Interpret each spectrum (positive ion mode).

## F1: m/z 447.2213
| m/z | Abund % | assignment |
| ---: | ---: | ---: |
| 84.0809 | 1 | C5H10N+ |
| 86.0966 | 13 | C5H12N+ |
| 116.0706 | 5 | C5H10NO2+ |
| 120.0805 | 1 | C8H10N+ |
| 133.0315 | 1 |  |
| 136.0758 | 4 | C8H10NO+ |
| 138.0526 | 7 | C5H9NNaO2+ |
| 140.0322 | 3 | C4H7NNaO3+ |
| 173.1287 | 1 | C8H17N2O2+ |
| 187.1077 | 2 | C8H15N2O3+ |
| 207.1105 | 5 | C9H16N2NaO2+ |
| 229.1551 | 2 | C11H21N2O3+ |
| 235.1054 | 8 | C10H16N2NaO3+ |
| 247.1105 | 1 |  |
| 253.1160 | 13 | C10H18N2NaO4+ |
| 334.1750 | 2 | C15H25N3NaO4+ |
| 350.1691 | 33 | C15H25N3NaO5+ |
| 447.2208 | 100 | C20H32N4NaO6+ (precursor) |
ID: C20H32N4NaO6+; most likely C20H32N4O6 as [M+Na]+. No structure assigned. Class: Polypeptides. A better scan would help confirm this. Confidence 0.90. Retention time: 2.1 min.

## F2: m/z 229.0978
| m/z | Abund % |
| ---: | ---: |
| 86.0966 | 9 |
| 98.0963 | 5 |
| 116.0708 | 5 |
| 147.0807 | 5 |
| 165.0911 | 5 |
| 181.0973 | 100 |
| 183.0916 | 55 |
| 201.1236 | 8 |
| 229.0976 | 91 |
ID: Composition C13H13N2O2+; not identified further. Retention time: 2.2 min.

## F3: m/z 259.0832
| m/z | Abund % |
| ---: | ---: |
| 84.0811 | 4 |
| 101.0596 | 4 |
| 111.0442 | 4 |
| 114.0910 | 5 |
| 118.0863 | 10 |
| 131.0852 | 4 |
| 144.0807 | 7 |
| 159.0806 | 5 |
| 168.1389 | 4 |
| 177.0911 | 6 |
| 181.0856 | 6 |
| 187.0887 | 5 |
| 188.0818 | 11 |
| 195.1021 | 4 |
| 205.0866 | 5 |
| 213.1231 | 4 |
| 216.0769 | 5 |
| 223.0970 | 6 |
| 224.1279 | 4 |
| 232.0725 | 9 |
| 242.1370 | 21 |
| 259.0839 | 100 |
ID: Neutral losses: HCN to 232.0725, HNCO to 216.0769. By mass alone: 144.0807 C10H10N+, 118.0863 C5H12NO2+, 111.0442 C6H7O2+, 101.0596 C5H9O2+, 84.0811 C5H10N+. Retention time: 2.2 min.

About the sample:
Organism or sample type: Mus musculus
Mass spectrometer: Q Exactive
Run details: material: feces
Data set: IHCair BSH mouse fecal QE
